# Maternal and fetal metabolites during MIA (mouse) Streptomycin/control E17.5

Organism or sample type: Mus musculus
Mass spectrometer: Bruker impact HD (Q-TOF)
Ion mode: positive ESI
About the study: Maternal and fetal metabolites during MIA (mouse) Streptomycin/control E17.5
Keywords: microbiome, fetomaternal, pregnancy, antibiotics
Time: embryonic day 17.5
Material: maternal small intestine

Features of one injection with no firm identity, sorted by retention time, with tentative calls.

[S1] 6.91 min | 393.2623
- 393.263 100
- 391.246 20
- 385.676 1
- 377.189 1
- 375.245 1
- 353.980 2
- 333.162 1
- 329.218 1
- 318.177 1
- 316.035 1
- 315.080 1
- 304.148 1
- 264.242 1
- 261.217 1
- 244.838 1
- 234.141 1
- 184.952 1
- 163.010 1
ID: Tentative composition C21H38NaO5+. This ion alone may not settle the call.

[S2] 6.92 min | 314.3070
- 314.305 95 = C19H40NO2+ (precursor)
- 298.315 2
- 297.300 31
- 297.054 3
- 296.296 100 = C19H38NO+
- 296.217 2
- 271.121 2
- 185.975 2
- 149.058 3
- 149.014 2
- 136.931 2
ID: Tentative composition C19H40NO2+. This scan alone may not settle the call.

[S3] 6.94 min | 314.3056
- 314.306 50 = C19H40NO2+ (precursor)
- 297.300 18
- 296.294 100 = C19H38NO+
- 279.249 2
- 255.144 2
- 254.250 2
- 149.060 3
- 127.057 3
- 81.071 2
ID: Likely formula C19H39NO2 ([M+H]+, ion C19H40NO2+). This scan alone may not settle the call.

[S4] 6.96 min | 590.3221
- 590.322 100 = C30H50NNaO7P+ (precursor)
- 588.319 6
- 587.811 15
- 587.657 3
- 587.316 38
- 557.787 3
- 550.333 4
- 533.260 5
- 532.247 19
- 531.247 55 = C27H41NaO7P+
- 521.193 3
- 503.179 3
- 385.278 5
- 367.199 3
- 184.077 6 = C12H10NO+
- 146.981 11 = C2H5NaO4P+
- 104.107 38 = C5H14NO+
- 86.097 7 = C5H12N+
ID: Probably LPC 22:6, C30H50NO7P, as [M+Na]+.

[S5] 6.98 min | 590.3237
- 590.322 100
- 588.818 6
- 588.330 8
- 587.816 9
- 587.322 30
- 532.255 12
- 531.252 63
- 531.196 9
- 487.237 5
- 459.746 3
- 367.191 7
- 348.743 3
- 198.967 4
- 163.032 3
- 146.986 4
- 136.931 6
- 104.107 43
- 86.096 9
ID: The ion is C30H50NNaO7P+. This ion alone may not settle the call.

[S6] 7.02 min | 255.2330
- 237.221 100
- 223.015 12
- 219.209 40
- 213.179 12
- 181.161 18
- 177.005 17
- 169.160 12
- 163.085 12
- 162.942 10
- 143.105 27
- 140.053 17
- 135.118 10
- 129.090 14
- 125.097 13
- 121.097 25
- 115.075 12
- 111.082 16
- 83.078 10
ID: Tentative composition C16H31O2+.

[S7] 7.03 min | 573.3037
- 571.352 3
- 570.342 4
- 556.305 4
- 555.294 27 = C25H48O11P+
- 537.276 6
- 401.294 3
- 393.251 4
- 335.071 3
- 317.072 3
- 314.278 22
- 313.274 100 = C19H37O3+
- 313.223 4
- 261.040 4
- 239.242 5
- 184.069 5
- 173.022 4 = C3H10O6P+
- 155.011 4
- 98.985 4 = H4O4P+
ID: Probably LPI 16:0, C25H49O12P, as [M+H]+. This scan alone may not settle the call.

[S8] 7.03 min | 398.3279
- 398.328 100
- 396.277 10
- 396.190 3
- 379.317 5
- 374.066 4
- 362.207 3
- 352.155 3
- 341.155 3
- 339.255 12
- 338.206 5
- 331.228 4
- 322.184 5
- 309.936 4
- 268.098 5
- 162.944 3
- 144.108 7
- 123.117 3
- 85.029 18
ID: The ion is C23H44NO4+. This scan alone may not settle the call.
